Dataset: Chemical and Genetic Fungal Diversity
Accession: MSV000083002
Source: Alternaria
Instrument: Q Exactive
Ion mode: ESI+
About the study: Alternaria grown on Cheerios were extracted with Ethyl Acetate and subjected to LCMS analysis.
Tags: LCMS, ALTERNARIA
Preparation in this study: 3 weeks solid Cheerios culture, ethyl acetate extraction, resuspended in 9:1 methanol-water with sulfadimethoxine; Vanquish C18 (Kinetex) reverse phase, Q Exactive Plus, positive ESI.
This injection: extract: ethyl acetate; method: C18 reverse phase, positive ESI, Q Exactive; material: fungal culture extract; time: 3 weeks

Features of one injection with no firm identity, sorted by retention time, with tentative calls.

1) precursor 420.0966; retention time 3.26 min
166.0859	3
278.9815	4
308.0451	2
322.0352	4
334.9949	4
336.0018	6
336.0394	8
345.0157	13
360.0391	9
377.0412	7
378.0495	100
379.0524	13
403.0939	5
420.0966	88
Reads as iron adduct ion (FeC18H24N2O6+). (p = 0.83)

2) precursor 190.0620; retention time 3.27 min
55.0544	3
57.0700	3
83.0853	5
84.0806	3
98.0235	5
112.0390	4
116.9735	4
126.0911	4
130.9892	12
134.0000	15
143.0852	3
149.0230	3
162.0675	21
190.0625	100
C8H13ClNO2+; most likely C8H12ClNO2 as [M+H]+. No structure assigned. (p = 0.77).
Peaks: m/z 190.0625 C8H13ClNO2+ (precursor); m/z 162.0675 C7H13ClNO+ (loss of CO); m/z 134.0000 C4H5ClNO2+ (loss of C4H8); m/z 130.9892 C5H4ClO2+ (loss of C3H9N); m/z 126.0911 C7H12NO+ (loss of CHClO); m/z 116.9735 C4H2ClO2+ (loss of C4H11N); m/z 112.0390 C5H6NO2+ (loss of C3H7Cl); m/z 98.0235 C4H4NO2+ (loss of C4H9Cl); m/z 84.0806 C5H10N+ (loss of C3H3ClO2); m/z 83.0853 C6H11+ (loss of C2H2ClNO2); m/z 57.0700 C4H9+ (loss of C4H4ClNO2); m/z 55.0544 C4H7+ (loss of C4H6ClNO2)

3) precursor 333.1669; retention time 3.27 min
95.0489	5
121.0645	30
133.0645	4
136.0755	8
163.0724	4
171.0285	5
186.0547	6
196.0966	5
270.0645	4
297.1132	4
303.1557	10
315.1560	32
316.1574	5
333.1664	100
Ion formula probably C17H26NaO5+. A better scan would help confirm this. (p = 0.82).
Peaks: m/z 333.1664 C17H26NaO5+ (precursor); m/z 315.1560 C17H24NaO4+ (loss of H2O); m/z 303.1557 C16H24NaO4+ (loss of CH2O); m/z 171.0285 C7H7O5+ (loss of C10H19Na); m/z 163.0724 C8H12NaO2+ (loss of C9H14O3); m/z 133.0645 C9H9O+; m/z 121.0645 C8H9O+; m/z 95.0489 C6H7O+
